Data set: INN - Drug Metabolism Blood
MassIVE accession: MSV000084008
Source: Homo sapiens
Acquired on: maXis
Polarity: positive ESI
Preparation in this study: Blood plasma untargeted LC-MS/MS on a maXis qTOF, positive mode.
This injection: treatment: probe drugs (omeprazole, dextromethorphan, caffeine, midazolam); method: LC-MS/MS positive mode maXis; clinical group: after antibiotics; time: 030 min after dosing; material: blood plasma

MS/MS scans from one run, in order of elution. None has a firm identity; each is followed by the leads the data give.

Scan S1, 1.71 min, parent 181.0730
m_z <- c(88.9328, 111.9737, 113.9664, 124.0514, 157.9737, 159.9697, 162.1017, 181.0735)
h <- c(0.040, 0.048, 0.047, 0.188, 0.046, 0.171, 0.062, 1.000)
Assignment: The ion is C7H9N4O2+. This scan alone may not settle the call.

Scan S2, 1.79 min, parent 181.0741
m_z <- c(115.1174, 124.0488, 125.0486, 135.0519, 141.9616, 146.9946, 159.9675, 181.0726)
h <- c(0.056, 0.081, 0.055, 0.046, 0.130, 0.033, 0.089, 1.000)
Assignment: The ion is C7H9N4O2+. This scan alone may not settle the call.

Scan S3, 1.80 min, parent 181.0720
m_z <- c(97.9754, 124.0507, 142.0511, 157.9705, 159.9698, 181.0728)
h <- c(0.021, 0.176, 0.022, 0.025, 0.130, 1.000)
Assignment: Best ion formula, uncertain: C7H9N4O2+.

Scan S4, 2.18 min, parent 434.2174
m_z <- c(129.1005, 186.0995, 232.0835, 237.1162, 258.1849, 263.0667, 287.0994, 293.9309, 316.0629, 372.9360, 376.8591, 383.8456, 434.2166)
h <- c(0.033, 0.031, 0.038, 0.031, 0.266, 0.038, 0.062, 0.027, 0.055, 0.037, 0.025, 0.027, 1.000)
annotation <- c(NA, NA, "C9H14NO6+", NA, "C17H24NO+", NA, NA, NA, NA, NA, NA, NA, "C23H32NO7+ precursor")
Assignment: [M+H]+ of C23H31NO7; a weak lead is dextrorphan O-glucuronide, CN1CCC23CCCCC2C1Cc1ccc(OC2OC(C(=O)O)C(O)C(O)C2O)cc13 or something close to it. Class: Morphinans. This scan alone may not settle the call. Confidence 0.62.
Structure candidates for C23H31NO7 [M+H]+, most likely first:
- dextrorphan O-glucuronide, CN1CCC23CCCCC2C1Cc1ccc(OC2OC(C(=O)O)C(O)C(O)C2O)cc13 (62%)
- not listed (38%)

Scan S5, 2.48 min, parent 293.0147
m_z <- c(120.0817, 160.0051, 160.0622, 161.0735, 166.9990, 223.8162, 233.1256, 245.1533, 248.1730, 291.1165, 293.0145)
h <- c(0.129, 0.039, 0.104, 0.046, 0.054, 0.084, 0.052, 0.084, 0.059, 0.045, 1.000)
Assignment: The ion is C9H10N4NaO2S2+. Another ion of the same compound would help confirm this.

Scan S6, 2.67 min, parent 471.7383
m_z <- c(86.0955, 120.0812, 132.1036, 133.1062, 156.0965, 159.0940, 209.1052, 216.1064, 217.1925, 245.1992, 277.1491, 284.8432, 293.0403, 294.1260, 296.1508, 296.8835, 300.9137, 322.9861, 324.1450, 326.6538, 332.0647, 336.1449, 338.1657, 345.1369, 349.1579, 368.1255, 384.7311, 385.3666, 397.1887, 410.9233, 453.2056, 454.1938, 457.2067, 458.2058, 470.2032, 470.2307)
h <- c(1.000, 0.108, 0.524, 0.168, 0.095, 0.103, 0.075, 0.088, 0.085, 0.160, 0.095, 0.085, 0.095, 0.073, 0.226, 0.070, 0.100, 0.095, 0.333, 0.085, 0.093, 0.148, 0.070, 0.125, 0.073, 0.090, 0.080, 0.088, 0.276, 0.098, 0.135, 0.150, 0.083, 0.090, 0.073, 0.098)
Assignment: Fragments with one fitting formula: 132.1036 C6H14NO2+, 86.0955 C5H12N+. Possible markers: 86.0955 (leucine or isoleucine immonium).

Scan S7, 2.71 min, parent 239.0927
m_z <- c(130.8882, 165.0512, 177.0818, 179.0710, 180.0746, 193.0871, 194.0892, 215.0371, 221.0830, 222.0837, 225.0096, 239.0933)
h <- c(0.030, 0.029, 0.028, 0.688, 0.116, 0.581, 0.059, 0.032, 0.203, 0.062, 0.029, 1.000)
annotation <- c(NA, NA, NA, "C10H11O3+ (loss of C2H4O2)", NA, "C11H13O3+ (loss of CH2O2)", NA, NA, "C12H13O4+ (loss of H2O)", NA, NA, "C12H15O5+ precursor")
Assignment: Likely formula C12H14O5 ([M+H]+, ion C12H15O5+). This scan alone may not settle the call. Confidence 0.90.
Structure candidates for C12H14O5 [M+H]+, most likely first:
- 3-carboxy-4-methyl-5-propylene-2-furanpropanoic acid, CC=Cc1oc(CCC(=O)O)c(C(=O)O)c1C (19%)
- 3,4-dimethyl-5-carboxyethyl-2-furanacrylic acid, Cc1c(C=CC(=O)O)oc(CCC(=O)O)c1C (4%)
- not listed (77%)

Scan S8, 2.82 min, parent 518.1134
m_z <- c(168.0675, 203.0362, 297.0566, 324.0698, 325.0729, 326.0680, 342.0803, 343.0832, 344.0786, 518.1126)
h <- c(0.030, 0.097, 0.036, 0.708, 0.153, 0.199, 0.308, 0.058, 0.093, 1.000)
annotation <- c(NA, NA, NA, NA, NA, NA, "C18H14ClFN3O+", NA, NA, "C24H22ClFN3O7+ precursor")
Assignment: [M+H]+ of C24H21ClFN3O7; a weak lead is 1-hydroxymidazolam beta-glucuronide, O=C(O)C1OC(OCc2ncc3n2-c2ccc(Cl)cc2C(c2ccccc2F)=NC3)C(O)C(O)C1O or something close to it. Class: Benzodiazepines. Confidence 0.67.
Structure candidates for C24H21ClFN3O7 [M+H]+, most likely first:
- 1-hydroxymidazolam beta-glucuronide, O=C(O)C1OC(OCc2ncc3n2-c2ccc(Cl)cc2C(c2ccccc2F)=NC3)C(O)C(O)C1O (67%)
- 4-hydroxymidazolam beta-glucuronide, Cc1ncc2n1-c1ccc(Cl)cc1C(c1ccccc1F)=NC2OC1OC(C(=O)O)C(O)C(O)C1O (5%)
- not listed (28%)

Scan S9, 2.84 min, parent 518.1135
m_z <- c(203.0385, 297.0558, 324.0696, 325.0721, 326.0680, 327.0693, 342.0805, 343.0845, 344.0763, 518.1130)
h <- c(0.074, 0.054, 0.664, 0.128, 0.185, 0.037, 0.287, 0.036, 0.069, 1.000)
annotation <- c(NA, NA, NA, NA, NA, NA, "C18H14ClFN3O+", NA, NA, "C24H22ClFN3O7+ precursor")
Assignment: [M+H]+ of C24H21ClFN3O7; a weak lead is 1-hydroxymidazolam beta-glucuronide, O=C(O)C1OC(OCc2ncc3n2-c2ccc(Cl)cc2C(c2ccccc2F)=NC3)C(O)C(O)C1O or something close to it. Class: Benzodiazepines. Confidence 0.67.
Structure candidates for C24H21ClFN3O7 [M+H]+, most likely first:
- 1-hydroxymidazolam beta-glucuronide, O=C(O)C1OC(OCc2ncc3n2-c2ccc(Cl)cc2C(c2ccccc2F)=NC3)C(O)C(O)C1O (67%)
- 4-hydroxymidazolam beta-glucuronide, Cc1ncc2n1-c1ccc(Cl)cc1C(c1ccccc1F)=NC2OC1OC(C(=O)O)C(O)C(O)C1O (5%)
- not listed (28%)

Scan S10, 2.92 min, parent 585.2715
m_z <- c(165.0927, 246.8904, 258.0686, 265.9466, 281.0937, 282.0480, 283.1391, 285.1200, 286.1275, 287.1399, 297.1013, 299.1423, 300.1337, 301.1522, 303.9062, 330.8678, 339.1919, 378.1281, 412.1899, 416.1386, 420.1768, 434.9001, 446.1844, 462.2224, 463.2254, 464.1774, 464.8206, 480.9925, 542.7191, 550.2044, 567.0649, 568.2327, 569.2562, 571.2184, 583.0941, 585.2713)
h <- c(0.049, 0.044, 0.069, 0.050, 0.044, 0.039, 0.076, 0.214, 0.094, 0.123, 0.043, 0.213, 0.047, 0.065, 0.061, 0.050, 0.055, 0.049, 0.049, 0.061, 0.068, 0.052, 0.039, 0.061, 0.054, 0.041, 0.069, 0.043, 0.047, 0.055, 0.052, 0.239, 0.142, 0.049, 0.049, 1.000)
annotation <- c("C10H13O2+", NA, NA, NA, NA, "C14H8N3O4+", "C12H19N4O4+", "C11H17N4O5+", "C13H20NO6+", NA, NA, NA, "C16H18N3O3+", NA, NA, NA, NA, "C24H16N3O2+", NA, NA, NA, NA, NA, NA, NA, "C25H26N3O6+", NA, NA, NA, NA, NA, NA, NA, NA, NA, "C33H37N4O6+ precursor")
Assignment: Best ion formula, uncertain: C33H37N4O6+. Class: Tetrapyrroles and derivatives. This scan alone may not settle the call. Confidence 0.83.
Structure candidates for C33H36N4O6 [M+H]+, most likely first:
- C=CC1=C(C)C(=O)NC1=Cc1[nH]c(Cc2[nH]c(C=C3NC(=O)C(C)=C3C=C)c(C)c2CCC(=O)O)c(CCC(=O)O)c1C (6%)
- C=Cc1c(Cc2[nH]c(C=C3NC(=O)C(CCC(=O)O)=C3C)c(C)c2C=C)[nH]c(C=C2NC(=O)C(CCC(=O)O)=C2C)c1C (3%)
- C=Cc1c(Cc2[nH]c(C=C3NC(=O)C(C)=C3CCC(=O)O)c(C)c2C=C)[nH]c(C=C2NC(=O)C(C)=C2CCC(=O)O)c1C (3%)
- not listed (88%)

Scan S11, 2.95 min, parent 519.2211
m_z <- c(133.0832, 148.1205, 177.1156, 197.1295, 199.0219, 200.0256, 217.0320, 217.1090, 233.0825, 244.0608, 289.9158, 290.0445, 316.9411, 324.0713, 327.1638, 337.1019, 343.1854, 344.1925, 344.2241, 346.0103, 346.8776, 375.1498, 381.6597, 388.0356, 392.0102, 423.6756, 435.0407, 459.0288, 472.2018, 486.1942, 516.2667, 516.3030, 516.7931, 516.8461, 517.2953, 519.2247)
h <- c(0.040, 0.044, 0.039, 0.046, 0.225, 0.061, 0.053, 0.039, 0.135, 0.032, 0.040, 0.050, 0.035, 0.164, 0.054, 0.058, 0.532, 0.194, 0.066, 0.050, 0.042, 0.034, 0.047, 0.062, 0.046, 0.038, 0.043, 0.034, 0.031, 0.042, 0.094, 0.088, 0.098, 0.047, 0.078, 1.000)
annotation <- c(NA, NA, NA, NA, NA, NA, NA, "C10H17O5+", "C13H13O4+", NA, NA, NA, NA, NA, "C13H27O9+", NA, "C19H28NaO4+", NA, NA, NA, NA, NA, NA, NA, NA, NA, NA, NA, NA, NA, NA, NA, NA, NA, NA, "C25H36NaO10+ precursor")
Assignment: Best ion formula, uncertain: C25H36NaO10+. Confidence 0.72.

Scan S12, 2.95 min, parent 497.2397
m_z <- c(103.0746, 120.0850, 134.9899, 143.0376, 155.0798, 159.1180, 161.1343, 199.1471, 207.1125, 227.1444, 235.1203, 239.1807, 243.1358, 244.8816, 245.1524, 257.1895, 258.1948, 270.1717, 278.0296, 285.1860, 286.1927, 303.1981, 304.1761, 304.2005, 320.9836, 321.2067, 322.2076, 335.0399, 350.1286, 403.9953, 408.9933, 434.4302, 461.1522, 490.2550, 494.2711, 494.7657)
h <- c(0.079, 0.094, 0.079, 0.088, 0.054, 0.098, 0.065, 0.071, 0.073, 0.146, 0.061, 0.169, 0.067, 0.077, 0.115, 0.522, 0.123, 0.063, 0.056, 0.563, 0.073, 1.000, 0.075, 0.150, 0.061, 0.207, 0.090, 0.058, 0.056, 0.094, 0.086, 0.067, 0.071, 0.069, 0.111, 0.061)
annotation <- c("C5H11O2+", NA, NA, NA, NA, "C12H15+", "C12H17+", "C15H19+", NA, "C16H19O+", "C10H19O6+", "C18H23+", "C16H19O2+", NA, "C16H21O2+", "C18H25O+", NA, NA, NA, "C19H25O2+", NA, "C19H27O3+", NA, NA, NA, "C19H29O4+", NA, NA, NA, NA, NA, NA, NA, NA, NA, NA)
Assignment: Likely formula C25H36O10 ([M+H]+, ion C25H37O10+). Confidence 0.84.
Structure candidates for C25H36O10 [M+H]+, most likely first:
- Atractyligenin 2-glucuronide, C=C1C2CCC3C4(C)CC(OC5OC(C(=O)O)C(O)C(O)C5O)CC(C(=O)O)C4CCC3(C2)C1O (12%)
- not listed (88%)

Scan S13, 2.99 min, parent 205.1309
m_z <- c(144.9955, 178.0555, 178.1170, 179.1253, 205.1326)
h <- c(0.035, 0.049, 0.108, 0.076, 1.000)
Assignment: The ion is C10H18N2NaO+. This scan alone may not settle the call.

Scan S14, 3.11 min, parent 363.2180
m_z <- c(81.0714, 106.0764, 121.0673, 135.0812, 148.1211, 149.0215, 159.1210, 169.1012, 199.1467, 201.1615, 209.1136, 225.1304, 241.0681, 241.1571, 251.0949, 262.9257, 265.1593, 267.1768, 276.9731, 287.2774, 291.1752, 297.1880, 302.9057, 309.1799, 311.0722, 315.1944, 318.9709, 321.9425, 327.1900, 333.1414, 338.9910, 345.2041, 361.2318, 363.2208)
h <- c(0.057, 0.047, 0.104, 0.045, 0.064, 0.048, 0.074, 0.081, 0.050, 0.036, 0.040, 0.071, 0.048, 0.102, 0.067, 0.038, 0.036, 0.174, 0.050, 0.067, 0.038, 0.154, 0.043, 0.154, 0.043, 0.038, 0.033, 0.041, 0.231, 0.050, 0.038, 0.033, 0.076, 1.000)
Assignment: The ion is C21H31O5+.

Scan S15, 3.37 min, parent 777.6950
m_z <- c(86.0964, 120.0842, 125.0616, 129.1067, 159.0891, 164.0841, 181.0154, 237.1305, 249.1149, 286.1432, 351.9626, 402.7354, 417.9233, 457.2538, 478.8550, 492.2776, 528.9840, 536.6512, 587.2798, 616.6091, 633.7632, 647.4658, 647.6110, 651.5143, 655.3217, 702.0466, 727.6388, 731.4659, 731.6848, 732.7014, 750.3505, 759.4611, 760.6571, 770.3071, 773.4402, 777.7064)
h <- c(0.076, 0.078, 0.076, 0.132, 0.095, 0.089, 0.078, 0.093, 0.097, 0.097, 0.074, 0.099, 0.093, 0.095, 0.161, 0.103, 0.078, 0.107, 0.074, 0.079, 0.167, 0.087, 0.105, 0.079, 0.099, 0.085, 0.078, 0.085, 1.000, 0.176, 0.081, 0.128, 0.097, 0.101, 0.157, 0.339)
annotation <- c(NA, NA, "C7H9O2+", NA, NA, NA, NA, "C10H21O6+", NA, NA, NA, NA, NA, NA, NA, NA, NA, NA, NA, NA, NA, NA, NA, NA, NA, NA, NA, NA, "C46H92NaO4+ (loss of CH2O2)", NA, NA, NA, NA, NA, NA, NA)
Assignment: The ion is C47H94NaO6+. This scan alone may not settle the call. Confidence 0.90.

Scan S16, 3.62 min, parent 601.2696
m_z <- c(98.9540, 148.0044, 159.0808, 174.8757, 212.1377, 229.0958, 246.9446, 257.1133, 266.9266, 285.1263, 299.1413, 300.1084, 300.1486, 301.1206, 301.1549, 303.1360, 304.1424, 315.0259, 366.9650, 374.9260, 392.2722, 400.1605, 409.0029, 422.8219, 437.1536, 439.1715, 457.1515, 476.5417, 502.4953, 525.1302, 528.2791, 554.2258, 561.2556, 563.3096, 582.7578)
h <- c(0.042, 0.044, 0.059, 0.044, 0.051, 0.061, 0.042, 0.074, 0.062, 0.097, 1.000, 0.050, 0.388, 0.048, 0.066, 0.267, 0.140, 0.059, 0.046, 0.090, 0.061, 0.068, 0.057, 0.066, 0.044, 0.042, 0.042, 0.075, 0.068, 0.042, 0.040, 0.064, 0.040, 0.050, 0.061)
annotation <- c(NA, NA, "C11H11O+", NA, "C10H18N3O2+", NA, NA, "C11H17N2O5+", NA, NA, NA, "C13H18NO7+", "C20H18N3+", NA, NA, NA, NA, NA, NA, NA, NA, NA, NA, NA, NA, NA, NA, NA, NA, NA, NA, "C32H32N3O6+ (loss of CH5NO)", "C32H37N2O7+ (loss of CN2)", NA, NA)
Assignment: Best ion formula, uncertain: C33H37N4O7+. This scan alone may not settle the call. Confidence 0.76.
